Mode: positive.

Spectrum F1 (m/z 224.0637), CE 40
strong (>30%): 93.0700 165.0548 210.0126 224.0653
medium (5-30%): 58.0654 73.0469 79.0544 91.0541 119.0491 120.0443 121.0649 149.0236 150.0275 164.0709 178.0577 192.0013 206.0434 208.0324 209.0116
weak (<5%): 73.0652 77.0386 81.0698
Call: Losses from the precursor: CH2O2 to 178.0577. By mass alone: 73.0652 C4H9O+, 58.0654 C3H8N+. No formula scored well. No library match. Retention time: 1.8 min.

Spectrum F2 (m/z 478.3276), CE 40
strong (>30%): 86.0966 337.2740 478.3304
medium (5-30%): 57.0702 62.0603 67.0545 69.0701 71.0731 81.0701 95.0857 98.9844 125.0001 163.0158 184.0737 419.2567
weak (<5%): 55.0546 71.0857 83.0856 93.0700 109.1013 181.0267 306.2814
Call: Probably LPC 16:0, C24H50NO7P, as [M+H-H2O]+. The spectrum may be mixed. Retention time: 1.8 min.
Peak formulas, by exact mass: 478.3304 C24H49NO6P+ precursor | 419.2567 C21H40O6P+ loss of C3H9N | 337.2740 C21H37O3+ | 184.0737 C5H15NO4P+ | 181.0267 C5H10O5P+ | 163.0158 C5H8O4P+ | 125.0001 C2H6O4P+ | 109.1013 C8H13+ | 98.9844 H4O4P+ | 95.0857 C7H11+ | 93.0700 C7H9+ | 86.0966 C5H12N+ | 83.0856 C6H11+ | 81.0701 C6H9+ | 71.0857 C5H11+ | 69.0701 C5H9+ | 67.0545 C5H7+ | 62.0603 C2H8NO+ | 57.0702 C4H9+ | 55.0546 C4H7+

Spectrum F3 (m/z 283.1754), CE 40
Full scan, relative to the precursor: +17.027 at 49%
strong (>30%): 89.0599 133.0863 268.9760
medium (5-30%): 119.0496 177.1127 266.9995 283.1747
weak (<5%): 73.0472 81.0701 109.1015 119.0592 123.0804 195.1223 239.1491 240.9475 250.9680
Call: [M+H]+ of C12H26O7; best candidate, uncertain: Hexaethylene glycol, OCCOCCOCCOCCOCCOCCO. Class: Organooxygen compounds. Retention time: 1.8 min.
Chance of each structure for C12H26O7 [M+H]+: Hexaethylene glycol, OCCOCCOCCOCCOCCOCCO (0.58) | not listed (0.42)
Peak formulas, by exact mass: 283.1747 C12H27O7+ precursor | 239.1491 C10H23O6+ loss of C2H4O | 195.1223 C8H19O5+ loss of C4H8O2 | 177.1127 C8H17O4+ | 133.0863 C6H13O3+ | 123.0804 C8H11O+ | 119.0496 C8H7O+ | 89.0599 C4H9O2+

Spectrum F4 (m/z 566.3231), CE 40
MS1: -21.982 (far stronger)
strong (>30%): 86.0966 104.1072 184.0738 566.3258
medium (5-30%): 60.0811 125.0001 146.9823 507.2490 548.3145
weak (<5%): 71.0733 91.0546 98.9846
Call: Likely formula C28H50NO7P ([M+Na]+, ion C28H50NNaO7P+). Retention time: 1.8 min.
Peak formulas, by exact mass: 566.3258 C28H50NNaO7P+ precursor | 548.3145 C28H48NNaO6P+ loss of H2O | 507.2490 C25H41NaO7P+ loss of C3H9N | 146.9823 C2H5NaO4P+ | 104.1072 C5H14NO+ | 91.0546 C7H7+ | 86.0966 C5H12N+ | 60.0811 C3H10N+

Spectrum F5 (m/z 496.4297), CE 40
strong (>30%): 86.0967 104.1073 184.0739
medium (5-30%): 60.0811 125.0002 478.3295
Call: By mass alone: 104.1073 C5H14NO+, 86.0967 C5H12N+, 60.0811 C3H10N+. Often a marker: 104.1073 (choline); isomers are possible. No formula scored well. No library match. The spectrum may be mixed. Retention time: 1.8 min.

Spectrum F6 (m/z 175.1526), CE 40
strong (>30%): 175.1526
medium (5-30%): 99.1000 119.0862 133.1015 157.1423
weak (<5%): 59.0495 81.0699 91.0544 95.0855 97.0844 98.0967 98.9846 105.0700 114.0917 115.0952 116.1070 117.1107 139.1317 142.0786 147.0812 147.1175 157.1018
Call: Composition C9H20NO2+; not identified further. The selected precursor is its M+1 isotope peak. Retention time: 1.8 min.

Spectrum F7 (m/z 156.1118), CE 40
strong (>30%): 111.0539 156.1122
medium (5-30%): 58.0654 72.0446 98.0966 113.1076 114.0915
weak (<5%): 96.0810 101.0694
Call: Losses from the precursor: C2H7N to 111.0539. By mass alone: 114.0915 C6H12NO+, 113.1076 C6H13N2+, 98.0966 C6H12N+, 72.0446 C3H6NO+, 58.0654 C3H8N+. No formula scored well. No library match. Retention time: 1.8 min.

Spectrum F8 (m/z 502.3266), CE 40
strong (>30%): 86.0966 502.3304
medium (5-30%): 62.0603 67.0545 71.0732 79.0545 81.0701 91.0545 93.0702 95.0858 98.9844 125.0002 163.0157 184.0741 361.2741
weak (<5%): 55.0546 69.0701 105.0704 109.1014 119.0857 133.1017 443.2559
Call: By mass alone: 133.1017 C10H13+, 119.0857 C9H11+, 109.1014 C8H13+, 105.0704 C8H9+, 95.0858 C7H11+, 93.0702 C7H9+, 91.0545 C7H7+, 86.0966 C5H12N+, 81.0701 C6H9+, 79.0545 C6H7+, 69.0701 C5H9+, 67.0545 C5H7+, 62.0603 C2H8NO+, 55.0546 C4H7+. Ranked ion formulas (unconfirmed): C24H50NNaO6P+ 0.31. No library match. The spectrum may be mixed. Retention time: 1.8 min.

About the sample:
MS platform: Thermo Q Exactive HF-X Orbitrap
Run type: pooled QC
Method: positive ion data-dependent MS/MS
Sample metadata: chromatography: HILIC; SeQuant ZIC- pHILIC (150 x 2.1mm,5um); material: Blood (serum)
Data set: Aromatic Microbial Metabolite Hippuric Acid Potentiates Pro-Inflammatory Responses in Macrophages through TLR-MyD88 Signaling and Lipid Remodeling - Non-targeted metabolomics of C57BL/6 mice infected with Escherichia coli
